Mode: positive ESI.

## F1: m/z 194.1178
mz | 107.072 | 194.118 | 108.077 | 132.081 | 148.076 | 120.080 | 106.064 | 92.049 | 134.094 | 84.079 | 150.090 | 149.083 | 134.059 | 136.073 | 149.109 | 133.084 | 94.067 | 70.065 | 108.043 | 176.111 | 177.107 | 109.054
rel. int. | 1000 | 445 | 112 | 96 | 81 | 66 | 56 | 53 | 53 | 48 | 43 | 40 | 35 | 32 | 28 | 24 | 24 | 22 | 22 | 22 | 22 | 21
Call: Likely formula C11H15NO2 ([M+H]+, ion C11H16NO2+). Class: Pyridines and derivatives. Elutes at 14 s.
Assigned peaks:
- 194.118 = precursor
- 150.090 = C9H12NO+ loss of C2H4O
- 148.076 = C9H10NO+ loss of C2H6O
- 132.081 = C9H10N+ loss of C2H6O2
- 120.080 = C8H10N+ loss of C3H6O2
- 107.072 = C7H9N+•
- 92.049 = C6H6N+ loss of C5H10O2

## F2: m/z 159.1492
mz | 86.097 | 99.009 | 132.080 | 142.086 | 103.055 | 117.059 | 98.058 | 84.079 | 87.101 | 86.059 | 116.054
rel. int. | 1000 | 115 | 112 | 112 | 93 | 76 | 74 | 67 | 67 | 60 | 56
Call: Best structure, with high confidence: C3:0 Cadaverine, CCC(=O)NCCCCCN (C8H18N2O, [M+H]+). Class: Carboxylic acids and derivatives. This scan alone may not settle the call. Elutes at 22 s.
Assigned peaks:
- 86.097 = C5H12N+ (piece *CCCCCN)
- 86.059 = C4H8NO+ (piece *CNC(=O)CC)
Candidates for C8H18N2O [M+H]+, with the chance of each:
- C3:0 Cadaverine, CCC(=O)NCCCCCN: 0.91
- something else: 0.09

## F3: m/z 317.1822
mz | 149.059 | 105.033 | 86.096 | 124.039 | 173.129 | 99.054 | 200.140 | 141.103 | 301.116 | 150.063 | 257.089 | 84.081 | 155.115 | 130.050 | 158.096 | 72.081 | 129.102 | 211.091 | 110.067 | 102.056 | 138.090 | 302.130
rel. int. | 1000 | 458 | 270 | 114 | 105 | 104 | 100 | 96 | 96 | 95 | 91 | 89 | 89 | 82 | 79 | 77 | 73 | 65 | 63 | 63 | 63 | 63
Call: By mass alone: 141.103 C7H13N2O+, 130.050 C5H8NO3+, 102.056 C4H8NO2+, 99.054 C4H7N2O+, 86.096 C5H12N+, 84.081 C5H10N+, 72.081 C4H10N+. Possible markers: 86.096 (leucine or isoleucine immonium). Elutes at 41 s.

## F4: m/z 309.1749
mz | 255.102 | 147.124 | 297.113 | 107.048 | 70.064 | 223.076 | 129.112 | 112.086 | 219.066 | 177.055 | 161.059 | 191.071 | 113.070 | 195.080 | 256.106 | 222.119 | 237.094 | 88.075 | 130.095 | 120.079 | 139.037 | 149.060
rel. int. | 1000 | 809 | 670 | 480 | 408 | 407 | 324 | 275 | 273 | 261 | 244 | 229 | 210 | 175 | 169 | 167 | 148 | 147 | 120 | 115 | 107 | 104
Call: Likely metal adduct ion. Elutes at 165 s.

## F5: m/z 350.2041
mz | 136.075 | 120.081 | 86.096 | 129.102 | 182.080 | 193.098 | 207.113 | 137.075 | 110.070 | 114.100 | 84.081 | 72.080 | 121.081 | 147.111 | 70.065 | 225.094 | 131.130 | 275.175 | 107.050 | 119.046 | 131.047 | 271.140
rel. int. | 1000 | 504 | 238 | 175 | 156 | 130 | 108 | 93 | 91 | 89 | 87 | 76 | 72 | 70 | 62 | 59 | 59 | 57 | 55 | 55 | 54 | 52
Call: Tentatively Ile-Pro-Val, CCC(C)C(N)C(=O)N1CCCC1C(=O)NC(C(=O)O)C(C)C or a related isomer (C16H29N3O4, [M+Na]+). Another ion of the same compound would help confirm this. Elutes at 167 s.
Assigned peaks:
- 275.175 = C16H23N2O2+ loss of H6NNaO2
- 182.080 = C9H12NO3+ loss of C7H17N2NaO
- 136.075 = C8H10NO+
- 129.102 = C6H13N2O+
- 120.081 = C8H10N+
- 119.046 = C6H8NaO+
- 86.096 = C5H12N+
- 84.081 = C5H10N+
- 72.080 = C4H10N+
- 70.065 = C4H8N+

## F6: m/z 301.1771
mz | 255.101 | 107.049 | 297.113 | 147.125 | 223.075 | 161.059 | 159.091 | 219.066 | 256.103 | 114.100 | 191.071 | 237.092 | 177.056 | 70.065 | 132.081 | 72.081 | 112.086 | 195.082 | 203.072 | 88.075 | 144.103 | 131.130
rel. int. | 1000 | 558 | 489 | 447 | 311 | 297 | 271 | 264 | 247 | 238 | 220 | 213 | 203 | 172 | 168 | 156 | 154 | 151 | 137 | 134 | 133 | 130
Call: By mass alone: 147.125 C5H15N4O+, 131.130 C5H15N4+, 88.075 C4H10NO+, 72.081 C4H10N+, 70.065 C4H8N+. Possible markers: 70.065 (proline immonium). Elutes at 169 s.

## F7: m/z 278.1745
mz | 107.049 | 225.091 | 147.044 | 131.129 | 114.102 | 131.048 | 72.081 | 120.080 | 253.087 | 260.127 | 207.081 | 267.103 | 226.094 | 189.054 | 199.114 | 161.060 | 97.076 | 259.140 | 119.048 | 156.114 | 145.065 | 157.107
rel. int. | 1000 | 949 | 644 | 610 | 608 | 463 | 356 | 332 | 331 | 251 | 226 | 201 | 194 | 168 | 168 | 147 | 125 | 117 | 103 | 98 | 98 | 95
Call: Tentative composition C16H24NO3+. This scan alone may not settle the call. Elutes at 173 s.
Assigned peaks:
- 161.060 = C10H9O2+ loss of C6H15NO
- 147.044 = C9H7O2+ loss of C7H17NO
- 145.065 = C10H9O+ loss of C6H15NO2
- 131.048 = C9H7O+ loss of C7H17NO2
- 120.080 = C8H10N+ loss of C8H14O3
- 107.049 = C7H7O+ loss of C9H17NO2
- 72.081 = C4H10N+
Candidates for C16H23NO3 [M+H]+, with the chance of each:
- 2-(2,4-dimethylpentanoylamino)-3-phenylpropanoic acid, CC(C)CC(C)C(=O)NC(Cc1ccccc1)C(=O)O: 0.19
- CCC(C)C(C)C(=O)NC(Cc1ccccc1)C(=O)O: 0.05
- Phe-C7:0, CCCCCCC(=O)NC(Cc1ccccc1)C(=O)O: 0.04
- something else: 0.72

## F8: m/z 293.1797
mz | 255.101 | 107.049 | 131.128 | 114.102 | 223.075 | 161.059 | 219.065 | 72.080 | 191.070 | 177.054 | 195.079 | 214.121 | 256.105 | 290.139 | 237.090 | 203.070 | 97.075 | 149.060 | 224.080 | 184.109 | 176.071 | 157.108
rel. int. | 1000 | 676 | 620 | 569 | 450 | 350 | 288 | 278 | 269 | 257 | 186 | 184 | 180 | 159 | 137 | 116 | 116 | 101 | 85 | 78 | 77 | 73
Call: By mass alone: 131.128 C5H15N4+, 114.102 C5H12N3+, 72.080 C4H10N+. Elutes at 174 s.

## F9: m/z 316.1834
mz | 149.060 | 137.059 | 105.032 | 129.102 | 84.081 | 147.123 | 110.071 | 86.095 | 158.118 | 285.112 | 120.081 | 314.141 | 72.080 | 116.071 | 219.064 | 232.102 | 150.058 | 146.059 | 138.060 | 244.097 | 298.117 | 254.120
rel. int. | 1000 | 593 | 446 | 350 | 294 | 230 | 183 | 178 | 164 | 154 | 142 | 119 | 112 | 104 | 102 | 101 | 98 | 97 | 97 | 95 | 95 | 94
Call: By mass alone: 158.118 C8H16NO2+, 147.123 C5H15N4O+, 120.081 C8H10N+, 116.071 C5H10NO2+, 110.071 C5H8N3+, 84.081 C5H10N+, 72.080 C4H10N+. Possible markers: 110.071 (histidine immonium), 84.081 (lysine or pipecolate immonium). Elutes at 175 s.

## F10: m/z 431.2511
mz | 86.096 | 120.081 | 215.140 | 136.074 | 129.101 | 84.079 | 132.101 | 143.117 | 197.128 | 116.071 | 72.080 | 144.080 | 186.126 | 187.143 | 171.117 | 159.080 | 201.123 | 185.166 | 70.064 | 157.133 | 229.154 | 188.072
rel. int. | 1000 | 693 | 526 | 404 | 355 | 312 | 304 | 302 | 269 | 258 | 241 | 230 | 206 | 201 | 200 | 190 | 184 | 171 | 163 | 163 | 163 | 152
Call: By mass alone: 171.117 C13H15+, 144.080 C10H10N+, 120.081 C8H10N+, 116.071 C5H10NO2+, 86.096 C5H12N+, 72.080 C4H10N+, 70.064 C4H8N+. Possible markers: 120.081 (phenylalanine immonium), 86.096 (leucine or isoleucine immonium), 70.064 (proline immonium). Elutes at 177 s.

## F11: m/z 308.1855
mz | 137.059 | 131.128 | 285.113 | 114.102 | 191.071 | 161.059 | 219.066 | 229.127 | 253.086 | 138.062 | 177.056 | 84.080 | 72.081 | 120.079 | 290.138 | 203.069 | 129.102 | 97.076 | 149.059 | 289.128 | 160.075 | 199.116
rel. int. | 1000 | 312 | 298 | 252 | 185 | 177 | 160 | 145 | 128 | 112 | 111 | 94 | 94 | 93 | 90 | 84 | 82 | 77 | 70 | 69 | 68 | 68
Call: By mass alone: 131.128 C5H15N4+, 97.076 C5H9N2+, 84.080 C5H10N+, 72.081 C4H10N+. Elutes at 179 s.

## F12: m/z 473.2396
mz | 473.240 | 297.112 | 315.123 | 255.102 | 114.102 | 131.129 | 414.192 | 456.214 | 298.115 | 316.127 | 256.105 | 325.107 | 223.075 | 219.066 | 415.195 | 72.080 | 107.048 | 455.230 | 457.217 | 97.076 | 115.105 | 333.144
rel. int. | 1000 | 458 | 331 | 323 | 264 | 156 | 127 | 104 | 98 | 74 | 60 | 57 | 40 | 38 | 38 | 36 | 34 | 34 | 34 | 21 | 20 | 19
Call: Losses from the precursor: NH3 to 456.214. Candidate ion formulas, none certain: C24H33N4O6+, score 0.71. If C24H33N4O6+: fragments: 456.214 C24H30N3O6+, 455.230 C24H31N4O5+, 414.192 C23H28NO6+, 333.144 C17H21N2O5+, 325.107 C19H17O5+, 315.123 C18H19O5+, 297.112 C18H17O4+, 255.102 C16H15O3+, 223.075 C15H11O2+, 131.129 C5H15N4+, 114.102 C5H12N3+, 107.048 C7H7O+, 97.076 C5H9N2+, 72.080 C4H10N+. Elutes at 202 s.

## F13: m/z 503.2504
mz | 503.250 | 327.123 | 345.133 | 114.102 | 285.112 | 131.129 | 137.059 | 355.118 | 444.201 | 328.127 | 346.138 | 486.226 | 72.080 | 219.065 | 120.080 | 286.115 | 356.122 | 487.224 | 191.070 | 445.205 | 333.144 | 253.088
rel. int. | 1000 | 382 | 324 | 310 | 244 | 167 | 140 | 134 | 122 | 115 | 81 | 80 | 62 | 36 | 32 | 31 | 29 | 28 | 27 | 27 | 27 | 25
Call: Likely formula C25H34N4O7 ([M+H]+, ion C25H35N4O7+). Elutes at 208 s.
Assigned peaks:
- 503.250 = precursor
- 444.201 = C24H30NO7+ loss of CH5N3
- 355.118 = C20H19O6+ loss of C5H16N4O
- 345.133 = C19H21O6+ loss of C6H14N4O
- 333.144 = C17H21N2O5+ loss of C8H14N2O2
- 327.123 = C19H19O5+ loss of C6H16N4O2
- 285.112 = C17H17O4+
- 191.070 = C11H11O3+
- 137.059 = C8H9O2+
- 131.129 = C5H15N4+
- 120.080 = C8H10N+
- 114.102 = C5H12N3+
- 72.080 = C4H10N+

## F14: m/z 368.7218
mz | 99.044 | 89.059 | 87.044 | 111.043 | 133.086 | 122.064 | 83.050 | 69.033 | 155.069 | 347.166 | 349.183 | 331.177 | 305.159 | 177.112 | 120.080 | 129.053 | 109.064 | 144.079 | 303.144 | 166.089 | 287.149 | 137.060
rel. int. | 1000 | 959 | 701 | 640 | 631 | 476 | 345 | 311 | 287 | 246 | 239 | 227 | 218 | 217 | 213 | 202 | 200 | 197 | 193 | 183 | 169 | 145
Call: By mass alone: 120.080 C8H10N+, 89.059 C4H9O2+, 87.044 C4H7O2+, 83.050 C5H7O+. Possible markers: 120.080 (phenylalanine immonium), 89.059 (polyethylene glycol unit). Elutes at 212 s.

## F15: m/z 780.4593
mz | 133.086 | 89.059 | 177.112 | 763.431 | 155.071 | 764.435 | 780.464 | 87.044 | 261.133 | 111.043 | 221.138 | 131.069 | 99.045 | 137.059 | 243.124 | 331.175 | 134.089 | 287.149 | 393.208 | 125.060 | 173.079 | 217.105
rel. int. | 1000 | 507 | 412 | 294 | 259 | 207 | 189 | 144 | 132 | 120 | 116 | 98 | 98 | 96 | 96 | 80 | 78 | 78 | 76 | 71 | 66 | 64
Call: Losses from the precursor: NH3 to 763.431. By mass alone: 155.071 C8H11O3+, 125.060 C7H9O2+, 99.045 C5H7O2+, 89.059 C4H9O2+, 87.044 C4H7O2+. Possible markers: 89.059 (polyethylene glycol unit). Elutes at 218 s.

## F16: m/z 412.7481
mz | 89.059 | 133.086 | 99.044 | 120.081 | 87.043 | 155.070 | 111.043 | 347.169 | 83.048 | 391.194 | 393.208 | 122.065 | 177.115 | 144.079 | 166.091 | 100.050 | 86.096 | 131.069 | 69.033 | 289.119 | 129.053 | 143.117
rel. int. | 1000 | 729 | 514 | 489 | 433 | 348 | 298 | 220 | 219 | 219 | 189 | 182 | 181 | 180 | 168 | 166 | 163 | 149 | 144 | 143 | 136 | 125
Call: By mass alone: 133.086 C6H13O3+, 120.081 C8H10N+, 89.059 C4H9O2+, 87.043 C4H7O2+, 86.096 C5H12N+. Possible markers: 133.086 (polyethylene glycol unit), 120.081 (phenylalanine immonium), 89.059 (polyethylene glycol unit). Elutes at 220 s.

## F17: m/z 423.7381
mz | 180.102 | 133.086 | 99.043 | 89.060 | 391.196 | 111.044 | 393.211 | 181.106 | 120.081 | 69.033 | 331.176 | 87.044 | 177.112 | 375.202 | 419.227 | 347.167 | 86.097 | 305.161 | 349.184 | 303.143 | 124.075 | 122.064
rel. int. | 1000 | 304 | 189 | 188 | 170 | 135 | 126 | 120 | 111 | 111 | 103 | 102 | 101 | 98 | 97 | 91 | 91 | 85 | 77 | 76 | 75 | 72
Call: By mass alone: 133.086 C6H13O3+, 120.081 C8H10N+, 89.060 C4H9O2+, 87.044 C4H7O2+, 86.097 C5H12N+. Possible markers: 133.086 (polyethylene glycol unit), 89.060 (polyethylene glycol unit). Elutes at 221 s.

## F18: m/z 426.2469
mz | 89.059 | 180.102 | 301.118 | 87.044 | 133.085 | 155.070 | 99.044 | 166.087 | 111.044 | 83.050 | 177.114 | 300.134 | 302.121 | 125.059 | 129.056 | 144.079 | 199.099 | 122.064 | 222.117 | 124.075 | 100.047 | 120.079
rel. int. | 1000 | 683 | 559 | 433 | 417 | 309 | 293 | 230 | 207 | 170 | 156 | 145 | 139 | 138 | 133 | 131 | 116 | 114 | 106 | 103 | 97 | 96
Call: By mass alone: 155.070 C8H11O3+, 111.044 C6H7O2+, 89.059 C4H9O2+, 87.044 C4H7O2+. Possible markers: 89.059 (polyethylene glycol unit). Elutes at 224 s.

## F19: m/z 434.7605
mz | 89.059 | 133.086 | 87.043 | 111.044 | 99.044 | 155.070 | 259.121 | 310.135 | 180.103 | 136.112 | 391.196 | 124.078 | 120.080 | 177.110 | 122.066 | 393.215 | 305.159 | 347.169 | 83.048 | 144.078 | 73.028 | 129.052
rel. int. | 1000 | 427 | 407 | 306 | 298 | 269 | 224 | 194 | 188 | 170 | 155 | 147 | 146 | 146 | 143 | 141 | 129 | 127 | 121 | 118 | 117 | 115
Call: By mass alone: 155.070 C8H11O3+, 136.112 C9H14N+, 120.080 C8H10N+, 89.059 C4H9O2+, 87.043 C4H7O2+, 73.028 C3H5O2+. Possible markers: 89.059 (polyethylene glycol unit). Elutes at 224 s.

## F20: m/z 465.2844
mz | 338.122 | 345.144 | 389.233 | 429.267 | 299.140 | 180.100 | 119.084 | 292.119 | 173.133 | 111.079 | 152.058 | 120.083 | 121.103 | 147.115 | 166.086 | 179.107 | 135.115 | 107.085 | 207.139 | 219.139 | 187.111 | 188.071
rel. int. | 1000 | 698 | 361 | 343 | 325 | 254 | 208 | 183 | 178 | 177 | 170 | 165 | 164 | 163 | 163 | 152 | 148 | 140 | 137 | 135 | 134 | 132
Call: Tentative composition C26H41O7+. Much of the strong signal is not assigned to this ion. Elutes at 257 s.

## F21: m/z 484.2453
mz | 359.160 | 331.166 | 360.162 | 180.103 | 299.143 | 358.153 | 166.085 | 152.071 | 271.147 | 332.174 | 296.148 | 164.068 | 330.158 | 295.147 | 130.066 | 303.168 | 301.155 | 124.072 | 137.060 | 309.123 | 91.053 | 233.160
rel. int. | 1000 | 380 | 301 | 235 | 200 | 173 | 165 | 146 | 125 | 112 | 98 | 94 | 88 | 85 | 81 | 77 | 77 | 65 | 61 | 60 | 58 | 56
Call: Tentative composition C26H34N3O6+. Elutes at 270 s.
Assigned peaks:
- 359.160 = C19H23N2O5+ loss of C7H11NO
- 358.153 = C19H22N2O5+•
- 332.174 = C21H22N3O+ loss of C5H12O5
- 331.166 = C18H23N2O4+ loss of C8H11NO2
- 309.123 = C18H17N2O3+ loss of C8H17NO3
- 301.155 = C17H21N2O3+ loss of C9H13NO3
- 296.148 = C15H22NO5+ loss of C11H12N2O
- 295.147 = C23H19+ loss of C3H15N3O6
- 271.147 = C21H19+
- 152.071 = C8H10NO2+
- 137.060 = C8H9O2+
- 91.053 = C7H7+

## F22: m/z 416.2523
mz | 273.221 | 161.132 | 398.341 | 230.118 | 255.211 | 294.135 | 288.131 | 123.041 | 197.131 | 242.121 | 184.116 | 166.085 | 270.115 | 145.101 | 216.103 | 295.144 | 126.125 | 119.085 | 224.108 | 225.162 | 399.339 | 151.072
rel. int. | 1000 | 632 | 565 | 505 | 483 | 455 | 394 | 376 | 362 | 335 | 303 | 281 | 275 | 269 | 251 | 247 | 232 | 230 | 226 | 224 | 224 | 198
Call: By mass alone: 161.132 C12H17+, 145.101 C11H13+, 119.085 C9H11+. Elutes at 301 s.

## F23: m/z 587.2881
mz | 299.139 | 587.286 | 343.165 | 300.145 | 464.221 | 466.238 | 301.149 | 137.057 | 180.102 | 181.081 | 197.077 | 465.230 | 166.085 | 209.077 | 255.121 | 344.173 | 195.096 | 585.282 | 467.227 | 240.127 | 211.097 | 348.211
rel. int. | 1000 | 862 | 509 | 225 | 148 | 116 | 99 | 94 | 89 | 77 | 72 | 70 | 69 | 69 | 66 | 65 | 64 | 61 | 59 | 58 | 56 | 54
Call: Tentative composition C33H39N4O6+. Class: Tetrapyrroles and derivatives. Elutes at 313 s.
Assigned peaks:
- 467.227 = C25H31N4O5+ loss of C8H8O
- 466.238 = C31H32NO3+ loss of C2H7N3O3
- 465.230 = C29H29N4O2+ loss of C4H10O4
- 464.221 = C31H30NO3+ loss of C2H9N3O3
- 348.211 = C15H30N3O6+
- 343.165 = C19H23N2O4+
- 299.139 = C17H19N2O3+
- 209.077 = C6H13N2O6+
- 197.077 = C5H13N2O6+
- 181.081 = C5H13N2O5+
- 180.102 = C10H14NO2+
- 166.085 = C9H12NO2+

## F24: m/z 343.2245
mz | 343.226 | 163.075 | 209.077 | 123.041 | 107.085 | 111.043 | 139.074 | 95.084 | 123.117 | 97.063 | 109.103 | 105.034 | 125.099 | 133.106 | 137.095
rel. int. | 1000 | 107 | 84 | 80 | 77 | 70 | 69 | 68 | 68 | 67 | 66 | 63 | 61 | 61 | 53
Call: Tentative composition C20H32NaO3+. Elutes at 387 s.
Assigned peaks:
- 343.226 = precursor
- 163.075 = C10H11O2+ loss of C10H21NaO
- 137.095 = C9H13O+
- 123.117 = C9H15+
- 123.041 = C5H8NaO2+
- 111.043 = C6H7O2+
- 107.085 = C8H11+
- 105.034 = C7H5O+
- 97.063 = C4H10NaO+
- 95.084 = C7H11+
Candidates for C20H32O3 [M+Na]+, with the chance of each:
- 4-tridecoxybenzoic acid, CCCCCCCCCCCCCOc1ccc(C(=O)O)cc1: 0.08
- tridecyl 2-hydroxybenzoate, CCCCCCCCCCCCCOC(=O)c1ccccc1O: 0.07
- 2-(4-dodecoxyphenyl)acetic acid, CCCCCCCCCCCCOc1ccc(CC(=O)O)cc1: 0.06
- something else: 0.79

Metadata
Organism: Homo sapiens
Instrument: maXis
Preparation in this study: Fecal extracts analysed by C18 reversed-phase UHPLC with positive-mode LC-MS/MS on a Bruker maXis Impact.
Treatment: ketone supplementation with ketogenic diet
Material: feces
Time: post supplementation
Method: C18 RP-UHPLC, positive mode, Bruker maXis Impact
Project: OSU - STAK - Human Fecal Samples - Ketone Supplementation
Tags: fecal, ketone, human
Repository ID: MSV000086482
